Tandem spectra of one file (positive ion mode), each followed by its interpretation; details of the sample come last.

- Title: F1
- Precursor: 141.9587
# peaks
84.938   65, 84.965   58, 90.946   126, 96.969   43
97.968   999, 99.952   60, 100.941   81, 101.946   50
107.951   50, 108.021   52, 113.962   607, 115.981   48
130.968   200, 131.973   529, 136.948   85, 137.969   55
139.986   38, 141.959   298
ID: Reads as inorganic or metal-containing ion. Retention time: 7.6 min.

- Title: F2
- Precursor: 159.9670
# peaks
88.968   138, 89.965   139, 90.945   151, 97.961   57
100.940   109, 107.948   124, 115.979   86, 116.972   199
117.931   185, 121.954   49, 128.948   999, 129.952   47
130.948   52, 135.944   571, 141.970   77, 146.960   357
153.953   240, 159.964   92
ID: Reads as inorganic or metal-containing ion. A better scan would help confirm this. Retention time: 7.6 min.

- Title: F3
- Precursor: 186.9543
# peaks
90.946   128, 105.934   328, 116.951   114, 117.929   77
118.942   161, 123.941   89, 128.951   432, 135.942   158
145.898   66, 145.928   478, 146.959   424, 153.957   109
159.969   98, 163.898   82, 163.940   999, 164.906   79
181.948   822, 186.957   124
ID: Reads as inorganic or metal-containing ion. Retention time: 7.6 min.

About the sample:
Organism or sample type: Homo sapiens
Mass spectrometer: maXis
Study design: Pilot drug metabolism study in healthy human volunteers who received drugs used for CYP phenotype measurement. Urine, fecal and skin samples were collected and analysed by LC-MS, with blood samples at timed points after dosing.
Dataset: DrugMetabolism
Keywords: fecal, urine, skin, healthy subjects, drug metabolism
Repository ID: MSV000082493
